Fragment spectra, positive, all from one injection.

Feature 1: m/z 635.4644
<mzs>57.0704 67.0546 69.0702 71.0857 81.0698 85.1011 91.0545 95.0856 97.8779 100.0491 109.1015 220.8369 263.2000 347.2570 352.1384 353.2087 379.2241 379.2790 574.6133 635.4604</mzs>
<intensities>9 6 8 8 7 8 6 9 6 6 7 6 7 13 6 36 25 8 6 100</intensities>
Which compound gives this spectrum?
By mass alone: 109.1015 C8H13+, 95.0856 C7H11+, 91.0545 C7H7+, 85.1011 C6H13+, 81.0698 C6H9+, 71.0857 C5H11+, 69.0702 C5H9+, 67.0546 C5H7+, 57.0704 C4H9+. Formula candidates: C36H63N2O7+ (83% of fragment height). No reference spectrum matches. Observed at 422 s.

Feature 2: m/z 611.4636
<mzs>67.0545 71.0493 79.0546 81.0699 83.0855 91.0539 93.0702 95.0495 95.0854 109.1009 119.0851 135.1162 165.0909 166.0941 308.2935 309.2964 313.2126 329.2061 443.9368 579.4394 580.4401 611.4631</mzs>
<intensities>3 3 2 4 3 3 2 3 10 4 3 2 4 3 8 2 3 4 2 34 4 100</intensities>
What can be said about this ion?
Neutral losses: CH4O to 579.4394. By mass alone: 135.1162 C10H15+, 119.0851 C9H11+, 109.1009 C8H13+, 95.0854 C7H11+, 95.0495 C6H7O+, 93.0702 C7H9+, 91.0539 C7H7+, 83.0855 C6H11+, 81.0699 C6H9+, 79.0546 C6H7+, 71.0493 C4H7O+, 67.0545 C5H7+. Formula candidates: C34H63N2O7+ (91% of fragment height). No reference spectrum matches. Observed at 423 s.

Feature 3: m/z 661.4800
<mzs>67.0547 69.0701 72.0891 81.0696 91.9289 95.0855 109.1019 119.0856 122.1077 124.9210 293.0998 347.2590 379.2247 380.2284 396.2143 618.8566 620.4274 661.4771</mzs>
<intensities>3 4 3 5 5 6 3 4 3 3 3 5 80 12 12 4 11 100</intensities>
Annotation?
By mass alone: 119.0856 C9H11+, 95.0855 C7H11+, 81.0696 C6H9+. Formula: undetermined. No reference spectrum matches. Observed at 424 s.

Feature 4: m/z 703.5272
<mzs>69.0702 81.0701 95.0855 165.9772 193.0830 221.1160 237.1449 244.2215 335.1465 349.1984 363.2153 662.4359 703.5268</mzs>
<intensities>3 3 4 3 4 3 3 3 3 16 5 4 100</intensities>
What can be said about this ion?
By mass alone: 95.0855 C7H11+, 81.0701 C6H9+, 69.0702 C5H9+. Formula candidates: C38H75N2O7S+ (84% of fragment height). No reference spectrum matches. Observed at 424 s.

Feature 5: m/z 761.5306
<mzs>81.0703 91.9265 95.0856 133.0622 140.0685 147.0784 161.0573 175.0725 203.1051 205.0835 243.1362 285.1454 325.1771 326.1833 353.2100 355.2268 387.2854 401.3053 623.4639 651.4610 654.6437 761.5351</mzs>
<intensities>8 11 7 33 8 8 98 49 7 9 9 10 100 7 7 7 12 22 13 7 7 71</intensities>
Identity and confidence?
By mass alone: 95.0856 C7H11+, 81.0703 C6H9+. Formula: undetermined. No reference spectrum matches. Observed at 424 s.

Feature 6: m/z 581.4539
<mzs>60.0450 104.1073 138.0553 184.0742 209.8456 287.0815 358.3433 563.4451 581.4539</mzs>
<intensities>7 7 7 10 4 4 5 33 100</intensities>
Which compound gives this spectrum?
Neutral losses: H2O to 563.4451. By mass alone: 138.0553 C7H8NO2+, 104.1073 C5H14NO+, 60.0450 C2H6NO+. Formula: undetermined. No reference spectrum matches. Observed at 425 s.

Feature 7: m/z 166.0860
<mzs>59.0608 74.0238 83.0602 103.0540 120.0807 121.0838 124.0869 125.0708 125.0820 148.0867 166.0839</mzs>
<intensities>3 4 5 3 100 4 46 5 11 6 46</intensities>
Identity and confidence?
Tentatively Phenylalanine, NC(Cc1ccccc1)C(=O)O or a related isomer (C9H11NO2, [M+H]+). Class: Carboxylic acids and derivatives. Observed at 425 s.
Structure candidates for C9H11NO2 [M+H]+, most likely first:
  45% Phenylalanine, NC(Cc1ccccc1)C(=O)O
  55% not listed
Peak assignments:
  120.0807 C8H10N+

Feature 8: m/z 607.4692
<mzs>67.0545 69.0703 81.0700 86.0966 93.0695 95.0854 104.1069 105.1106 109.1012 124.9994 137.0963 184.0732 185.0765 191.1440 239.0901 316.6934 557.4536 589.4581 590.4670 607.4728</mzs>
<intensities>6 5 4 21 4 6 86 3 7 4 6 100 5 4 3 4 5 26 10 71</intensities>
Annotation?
Neutral losses: H2O to 589.4581. By mass alone: 137.0963 C9H13O+, 109.1012 C8H13+, 104.1069 C5H14NO+, 95.0854 C7H11+, 86.0966 C5H12N+, 67.0545 C5H7+. Formula: undetermined. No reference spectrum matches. Observed at 426 s.

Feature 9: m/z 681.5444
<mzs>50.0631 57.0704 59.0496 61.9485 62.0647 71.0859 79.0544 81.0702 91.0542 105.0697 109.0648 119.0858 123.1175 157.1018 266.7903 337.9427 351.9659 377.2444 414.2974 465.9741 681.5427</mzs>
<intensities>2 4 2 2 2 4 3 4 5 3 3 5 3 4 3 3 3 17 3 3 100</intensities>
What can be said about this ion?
By mass alone: 157.1018 C12H13+, 123.1175 C9H15+, 119.0858 C9H11+, 109.0648 C7H9O+, 105.0697 C8H9+, 91.0542 C7H7+, 81.0702 C6H9+, 79.0544 C6H7+, 71.0859 C5H11+, 59.0496 C3H7O+, 57.0704 C4H9+. Formula: undetermined. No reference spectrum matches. Observed at 428 s.

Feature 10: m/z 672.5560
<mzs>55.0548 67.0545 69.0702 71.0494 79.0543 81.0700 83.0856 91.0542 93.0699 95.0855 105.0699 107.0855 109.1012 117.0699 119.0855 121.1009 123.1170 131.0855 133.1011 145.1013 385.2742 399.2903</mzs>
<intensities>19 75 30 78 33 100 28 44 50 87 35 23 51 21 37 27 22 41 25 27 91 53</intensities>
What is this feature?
Formula candidates: C42H74NO5+ (100% of fragment height). If right, neutral C42H70O5, [M+NH4]+. Assuming C42H74NO5+: main product ions: 399.2903 C26H39O3+, 385.2742 C25H37O3+, 145.1013 C11H13+, 133.1011 C10H13+, 131.0855 C10H11+, 123.1170 C9H15+, 121.1009 C9H13+, 119.0855 C9H11+, 117.0699 C9H9+, 109.1012 C8H13+, 107.0855 C8H11+, 105.0699 C8H9+, 95.0855 C7H11+, 93.0699 C7H9+, 91.0542 C7H7+, 83.0856 C6H11+, 81.0700 C6H9+, 79.0543 C6H7+, 71.0494 C4H7O+, 69.0702 C5H9+, 67.0545 C5H7+, 55.0548 C4H7+. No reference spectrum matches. Observed at 431 s.

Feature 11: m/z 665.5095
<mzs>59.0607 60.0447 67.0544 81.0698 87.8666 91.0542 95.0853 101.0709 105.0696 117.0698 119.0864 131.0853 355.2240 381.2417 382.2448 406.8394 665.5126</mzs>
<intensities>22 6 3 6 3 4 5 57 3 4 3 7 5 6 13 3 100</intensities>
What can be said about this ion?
Formula candidates: C38H69N2O7+ (82% of fragment height). Assuming C38H69N2O7+: fragments: 355.2240 C18H31N2O5+, 131.0853 C10H11+, 119.0864 C9H11+, 117.0698 C9H9+, 105.0696 C8H9+, 101.0709 C4H9N2O+, 95.0853 C7H11+, 91.0542 C7H7+, 81.0698 C6H9+, 67.0544 C5H7+, 60.0447 C2H6NO+, 59.0607 C2H7N2+. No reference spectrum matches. Observed at 434 s.

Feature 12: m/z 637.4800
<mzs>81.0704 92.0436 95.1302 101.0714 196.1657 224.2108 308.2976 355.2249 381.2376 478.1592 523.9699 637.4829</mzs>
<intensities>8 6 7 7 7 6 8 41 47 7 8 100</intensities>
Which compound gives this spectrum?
By mass alone: 101.0714 C4H9N2O+, 81.0704 C6H9+. Formula: undetermined. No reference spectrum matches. Observed at 434 s.

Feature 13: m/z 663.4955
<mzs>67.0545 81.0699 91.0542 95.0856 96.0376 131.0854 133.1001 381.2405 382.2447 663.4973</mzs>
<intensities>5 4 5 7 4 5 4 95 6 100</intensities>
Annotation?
By mass alone: 95.0856 C7H11+, 91.0542 C7H7+, 67.0545 C5H7+. Formula: undetermined. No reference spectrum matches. Observed at 435 s.

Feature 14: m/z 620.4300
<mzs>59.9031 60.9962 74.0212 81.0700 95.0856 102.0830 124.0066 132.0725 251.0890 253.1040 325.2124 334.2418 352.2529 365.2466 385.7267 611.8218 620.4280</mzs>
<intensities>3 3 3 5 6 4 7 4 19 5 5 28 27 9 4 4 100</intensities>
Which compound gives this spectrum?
By mass alone: 95.0856 C7H11+, 81.0700 C6H9+. Formula: undetermined. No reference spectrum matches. Observed at 441 s.

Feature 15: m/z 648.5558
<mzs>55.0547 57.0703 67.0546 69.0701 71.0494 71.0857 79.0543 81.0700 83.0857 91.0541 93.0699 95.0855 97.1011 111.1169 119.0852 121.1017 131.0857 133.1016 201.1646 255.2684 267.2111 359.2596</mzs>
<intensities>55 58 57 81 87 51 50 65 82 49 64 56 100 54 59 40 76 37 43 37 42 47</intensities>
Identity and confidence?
Formula candidates: C40H74NO5+ (96% of fragment height). If right, neutral C40H70O5, [M+NH4]+. Assuming C40H74NO5+: peaks explained: 267.2111 C20H27+, 255.2684 C17H35O+, 201.1646 C15H21+, 133.1016 C10H13+, 131.0857 C10H11+, 121.1017 C9H13+, 119.0852 C9H11+, 111.1169 C8H15+, 97.1011 C7H13+, 95.0855 C7H11+, 93.0699 C7H9+, 91.0541 C7H7+, 83.0857 C6H11+, 81.0700 C6H9+, 79.0543 C6H7+, 71.0857 C5H11+, 71.0494 C4H7O+, 69.0701 C5H9+, 67.0546 C5H7+, 57.0703 C4H9+, 55.0547 C4H7+. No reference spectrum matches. Observed at 442 s.

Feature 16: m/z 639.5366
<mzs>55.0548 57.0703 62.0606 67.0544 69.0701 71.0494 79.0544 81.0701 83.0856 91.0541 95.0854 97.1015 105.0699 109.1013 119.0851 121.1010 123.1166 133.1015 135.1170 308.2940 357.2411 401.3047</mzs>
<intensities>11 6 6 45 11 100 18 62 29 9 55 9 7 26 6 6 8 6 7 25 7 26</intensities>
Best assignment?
By mass alone: 135.1170 C10H15+, 133.1015 C10H13+, 123.1166 C9H15+, 121.1010 C9H13+, 119.0851 C9H11+, 109.1013 C8H13+, 105.0699 C8H9+, 97.1015 C7H13+, 95.0854 C7H11+, 91.0541 C7H7+, 83.0856 C6H11+, 81.0701 C6H9+, 79.0544 C6H7+, 71.0494 C4H7O+, 69.0701 C5H9+, 67.0544 C5H7+, 62.0606 C2H8NO+, 57.0703 C4H9+, 55.0548 C4H7+. Formula candidates: C42H71O4+ (91% of fragment height). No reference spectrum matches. Observed at 446 s.

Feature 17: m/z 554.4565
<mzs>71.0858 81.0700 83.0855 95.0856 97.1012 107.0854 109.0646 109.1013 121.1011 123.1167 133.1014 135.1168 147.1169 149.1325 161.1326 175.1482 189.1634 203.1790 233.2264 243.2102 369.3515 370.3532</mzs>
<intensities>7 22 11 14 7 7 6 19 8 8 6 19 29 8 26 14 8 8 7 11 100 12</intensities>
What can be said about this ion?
Best ion formula, uncertain: C36H60NO3+. Observed at 450 s.
Peak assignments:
  71.0858 C5H11+
  81.0700 C6H9+
  83.0855 C6H11+
  95.0856 C7H11+
  97.1012 C7H13+
  107.0854 C8H11+
  109.0646 C7H9O+
  109.1013 C8H13+
  121.1011 C9H13+
  123.1167 C9H15+
  133.1014 C10H13+
  135.1168 C10H15+
  147.1169 C11H15+
  149.1325 C11H17+
  161.1326 C12H17+
  175.1482 C13H19+
  189.1634 C14H21+
  203.1790 C15H23+
  233.2264 C17H29+
  243.2102 C18H27+
  369.3515 C27H45+

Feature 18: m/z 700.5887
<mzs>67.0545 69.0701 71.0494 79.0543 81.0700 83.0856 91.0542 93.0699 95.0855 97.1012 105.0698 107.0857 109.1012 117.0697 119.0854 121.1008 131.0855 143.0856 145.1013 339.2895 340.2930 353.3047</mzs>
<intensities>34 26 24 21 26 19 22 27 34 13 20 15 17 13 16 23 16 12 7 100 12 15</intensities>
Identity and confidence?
By mass alone: 145.1013 C11H13+, 143.0856 C11H11+, 131.0855 C10H11+, 121.1008 C9H13+, 119.0854 C9H11+, 117.0697 C9H9+, 109.1012 C8H13+, 107.0857 C8H11+, 105.0698 C8H9+, 97.1012 C7H13+, 95.0855 C7H11+, 93.0699 C7H9+, 91.0542 C7H7+, 83.0856 C6H11+, 81.0700 C6H9+, 79.0543 C6H7+, 71.0494 C4H7O+, 69.0701 C5H9+, 67.0545 C5H7+. Formula candidates: C44H78NO5+ (96% of fragment height). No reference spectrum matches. Observed at 452 s.

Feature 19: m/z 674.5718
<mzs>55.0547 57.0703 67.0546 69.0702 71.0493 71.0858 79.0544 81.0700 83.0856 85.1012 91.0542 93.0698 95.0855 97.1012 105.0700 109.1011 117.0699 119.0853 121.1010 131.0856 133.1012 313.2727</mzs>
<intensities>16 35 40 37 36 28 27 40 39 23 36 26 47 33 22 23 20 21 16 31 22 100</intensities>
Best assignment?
Formula candidates: C42H76NO5+ (100% of fragment height). If right, neutral C42H72O5, [M+NH4]+. Assuming C42H76NO5+: peaks explained: 313.2727 C19H37O3+, 133.1012 C10H13+, 131.0856 C10H11+, 121.1010 C9H13+, 119.0853 C9H11+, 117.0699 C9H9+, 109.1011 C8H13+, 105.0700 C8H9+, 97.1012 C7H13+, 95.0855 C7H11+, 93.0698 C7H9+, 91.0542 C7H7+, 85.1012 C6H13+, 83.0856 C6H11+, 81.0700 C6H9+, 79.0544 C6H7+, 71.0858 C5H11+, 71.0493 C4H7O+, 69.0702 C5H9+, 67.0546 C5H7+, 57.0703 C4H9+, 55.0547 C4H7+. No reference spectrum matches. Observed at 453 s.

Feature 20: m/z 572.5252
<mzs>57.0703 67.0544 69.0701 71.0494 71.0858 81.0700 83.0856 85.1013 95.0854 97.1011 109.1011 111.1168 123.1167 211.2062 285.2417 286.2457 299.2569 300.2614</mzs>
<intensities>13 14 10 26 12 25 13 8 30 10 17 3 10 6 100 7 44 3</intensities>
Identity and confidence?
Ion C34H70NO5+, likely [M+NH4]+ of C34H66O5; structure open. Class: Glycerolipids. Observed at 454 s.
Peak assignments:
  57.0703 C4H9+
  67.0544 C5H7+
  69.0701 C5H9+
  71.0494 C4H7O+
  71.0858 C5H11+
  81.0700 C6H9+
  83.0856 C6H11+
  85.1013 C6H13+
  95.0854 C7H11+
  97.1011 C7H13+
  109.1011 C8H13+
  123.1167 C9H15+
  211.2062 C14H27O+
  285.2417 C17H33O3+
  299.2569 C18H35O3+

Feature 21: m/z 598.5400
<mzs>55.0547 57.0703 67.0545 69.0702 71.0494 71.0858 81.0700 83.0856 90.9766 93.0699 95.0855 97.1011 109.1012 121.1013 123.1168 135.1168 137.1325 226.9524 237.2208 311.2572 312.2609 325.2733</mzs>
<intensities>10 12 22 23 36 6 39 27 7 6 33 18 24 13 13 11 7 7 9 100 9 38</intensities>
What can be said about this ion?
Best ion formula, uncertain: C36H72NO5+. Observed at 457 s.
Peak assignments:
  55.0547 C4H7+
  57.0703 C4H9+
  67.0545 C5H7+
  69.0702 C5H9+
  71.0494 C4H7O+
  71.0858 C5H11+
  81.0700 C6H9+
  83.0856 C6H11+
  93.0699 C7H9+
  95.0855 C7H11+
  97.1011 C7H13+
  109.1012 C8H13+
  121.1013 C9H13+
  123.1168 C9H15+
  135.1168 C10H15+
  137.1325 C10H17+
  237.2208 C16H29O+
  311.2572 C19H35O3+
  325.2733 C20H37O3+

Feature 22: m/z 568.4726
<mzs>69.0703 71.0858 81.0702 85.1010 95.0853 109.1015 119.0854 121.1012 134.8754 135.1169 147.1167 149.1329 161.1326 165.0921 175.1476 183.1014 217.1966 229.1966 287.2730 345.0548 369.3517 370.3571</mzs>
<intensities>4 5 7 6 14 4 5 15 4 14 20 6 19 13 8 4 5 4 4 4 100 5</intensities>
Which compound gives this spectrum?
By mass alone: 161.1326 C12H17+, 149.1329 C11H17+, 147.1167 C11H15+, 135.1169 C10H15+, 121.1012 C9H13+, 119.0854 C9H11+, 95.0853 C7H11+, 85.1010 C6H13+, 81.0702 C6H9+. Formula: undetermined. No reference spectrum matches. Observed at 470 s.

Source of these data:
Source given for the study: environmental samples
Mass spectrometer: Q Exactive
Preparation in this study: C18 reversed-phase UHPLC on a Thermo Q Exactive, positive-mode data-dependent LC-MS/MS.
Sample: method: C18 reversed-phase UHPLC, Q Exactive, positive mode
Study: EMP 500 Metabolomics
Repository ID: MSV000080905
